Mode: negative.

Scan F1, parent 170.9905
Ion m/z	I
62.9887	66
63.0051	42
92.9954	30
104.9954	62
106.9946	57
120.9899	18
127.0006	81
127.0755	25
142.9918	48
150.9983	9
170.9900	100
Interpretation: Tentatively 2-(trifluoromethyl)propanedioic acid, O=C(O)C(C(=O)O)C(F)(F)F (C4H3F3O4, [M-H]-). Confidence 0.55. Elutes at 446 s. Energy setting: 30.
Annotated peaks: 170.9900 C4H2F3O4- precursor; 127.0006 C3H2F3O2- loss of CO2; 106.9946 C3HF2O2- loss of CHFO2; 92.9954 C3F3- loss of CH2O4; 63.0051 C2HF2-; 62.9887 CFO2-

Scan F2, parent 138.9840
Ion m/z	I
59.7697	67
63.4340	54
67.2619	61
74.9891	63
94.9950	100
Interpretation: Likely formula C3H2F2O4 ([M-H]-, ion C3HF2O4-). Elutes at 453 s. Energy setting: 30.

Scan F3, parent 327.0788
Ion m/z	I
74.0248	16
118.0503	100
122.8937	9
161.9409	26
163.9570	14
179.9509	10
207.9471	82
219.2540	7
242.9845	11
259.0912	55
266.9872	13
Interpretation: Not annotated. The spectrum may be mixed. Elutes at 443 s. Energy setting: 30.

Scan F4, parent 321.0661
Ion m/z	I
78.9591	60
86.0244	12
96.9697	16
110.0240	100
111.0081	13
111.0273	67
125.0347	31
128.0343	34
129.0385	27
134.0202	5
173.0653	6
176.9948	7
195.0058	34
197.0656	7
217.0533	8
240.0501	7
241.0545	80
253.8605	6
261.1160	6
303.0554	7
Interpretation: Ion formula C11H14NO10-; adduct and structure open. What was isolated is the M+1 isotope of that ion. Elutes at 446 s. Energy setting: 30.

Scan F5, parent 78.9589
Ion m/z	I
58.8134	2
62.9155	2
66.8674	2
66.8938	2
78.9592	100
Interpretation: Ion formula O3P-; adduct and structure open. Possibly formed in the source. Elutes at 462 s. Energy setting: 30.

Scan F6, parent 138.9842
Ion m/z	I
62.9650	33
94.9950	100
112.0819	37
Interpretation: Likely formula C3H2F2O4 ([M-H]-, ion C3HF2O4-). A better scan would help confirm this. Confidence 0.90. Elutes at 449 s. Energy setting: 30.
Candidates for C3H2F2O4 [M-H]-, with the chance of each: 2,2-difluoropropanedioic acid, O=C(O)C(F)(F)C(=O)O: 37%; other: 63%
Annotated peaks: 94.9950 C2HF2O2- loss of CO2

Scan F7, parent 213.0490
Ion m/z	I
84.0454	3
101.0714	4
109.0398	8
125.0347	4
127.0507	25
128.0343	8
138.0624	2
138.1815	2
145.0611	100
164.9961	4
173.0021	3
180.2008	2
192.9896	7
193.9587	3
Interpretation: [M-H+HCOONa]- of C5H10N2O3, probably Glutamine, NC(=O)CCC(N)C(=O)O. Likely class: Carboxylic acids and derivatives. Another ion of the same compound would help confirm this. Confidence 0.74. Elutes at 463 s. Energy setting: 30.
Annotated peaks: 145.0611 C5H9N2O3- loss of CHNaO2; 128.0343 C5H6NO3- loss of CH4NNaO2; 127.0507 C5H7N2O2- (piece *C(=O)C(N)CCC(N)=O); 125.0347 C5H5N2O2- loss of CH5NaO3

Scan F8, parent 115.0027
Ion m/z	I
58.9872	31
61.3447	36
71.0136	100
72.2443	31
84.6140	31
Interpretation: Best ion formula, uncertain: C4H3O4-. A better scan would help confirm this. Much of the strong signal is not assigned to this ion. Elutes at 444 s. Energy setting: 30.

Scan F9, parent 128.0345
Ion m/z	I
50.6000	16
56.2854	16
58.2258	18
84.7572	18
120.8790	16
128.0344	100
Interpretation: Ion formula C5H6NO3-; adduct and structure open. Another ion of the same compound would help confirm this. Elutes at 463 s. Energy setting: 30.

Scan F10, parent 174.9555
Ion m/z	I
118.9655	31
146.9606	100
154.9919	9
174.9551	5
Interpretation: Reads as inorganic or metal-containing ion. Confidence 0.80. Elutes at 460 s. Energy setting: 30.

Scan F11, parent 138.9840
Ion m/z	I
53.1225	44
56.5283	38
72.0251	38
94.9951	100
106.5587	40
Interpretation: Ion formula C3HF2O4-; adduct and structure open. A better scan would help confirm this. Elutes at 444 s. Energy setting: 30.

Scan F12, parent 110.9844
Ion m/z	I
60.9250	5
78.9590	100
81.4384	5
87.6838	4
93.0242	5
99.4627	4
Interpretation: Best ion formula, uncertain: CH4O4P-. Confidence 0.60. Elutes at 448 s. Energy setting: 30.
Candidates for CH5O4P [M-H]-, with the chance of each: Methyl dihydrogen phosphate, COP(=O)(O)O: 44%; (Hydroxymethyl)phosphonic acid, O=P(O)(O)CO: 4%; other: 52%
Annotated peaks: 78.9590 O3P- loss of CH4O

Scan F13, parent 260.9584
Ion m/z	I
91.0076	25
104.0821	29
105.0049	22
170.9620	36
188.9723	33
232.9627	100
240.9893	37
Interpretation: Reads as inorganic or metal-containing ion. Confidence 0.80. Elutes at 447 s. Energy setting: 30.

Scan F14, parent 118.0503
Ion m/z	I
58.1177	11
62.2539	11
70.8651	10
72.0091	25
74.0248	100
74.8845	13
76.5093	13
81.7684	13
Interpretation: Likely formula C4H9NO3 ([M-H]-, ion C4H8NO3-). Confidence 0.95. Elutes at 455 s. Energy setting: 30.
Candidates for C4H9NO3 [M-H]-, with the chance of each: threonine, CC(O)C(N)C(=O)O: 38%; O-methylserine, COCC(N)C(=O)O: 16%; 2,3-dihydroxybutanamide, CC(O)C(O)C(N)=O: 11%; other: 35%
Annotated peaks: 74.0248 C2H4NO2- loss of C2H4O; 72.0091 C2H2NO2- loss of C2H6O

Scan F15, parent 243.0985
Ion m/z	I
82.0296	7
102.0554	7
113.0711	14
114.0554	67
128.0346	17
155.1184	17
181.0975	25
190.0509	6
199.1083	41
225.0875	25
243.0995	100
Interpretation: Tentatively Prolylglutamic acid, O=C(O)CCC(NC(=O)C1CCCN1)C(=O)O or a related isomer (C10H16N2O5, [M-H]-). Likely class: Carboxylic acids and derivatives. Confidence 0.60. Elutes at 443 s. Energy setting: 30.
Candidates for C10H16N2O5 [M-H]-, with the chance of each: Prolylglutamic acid, O=C(O)CCC(NC(=O)C1CCCN1)C(=O)O: 60%; other: 40%
Annotated peaks: 243.0995 C10H15N2O5- precursor; 225.0875 C10H13N2O4- loss of H2O; 199.1083 C9H15N2O3- loss of CO2; 190.0509 C10H8NO3- loss of 2 H2O + NH3; 181.0975 C9H13N2O2- loss of CH2O3; 155.1184 C8H15N2O- loss of C2O4; 128.0346 C5H6NO3-; 114.0554 C5H8NO2-; 113.0711 C5H9N2O-; 102.0554 C4H8NO2-; 82.0296 C4H4NO-

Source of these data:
Instrument: Thermo Q Exactive HF hybrid Orbitrap
Run type: pooled QC
Sample: chromatography: HILIC; XBridge BEH Amide (100 x 2.1mm,2.5um); material: HEK cells
Project: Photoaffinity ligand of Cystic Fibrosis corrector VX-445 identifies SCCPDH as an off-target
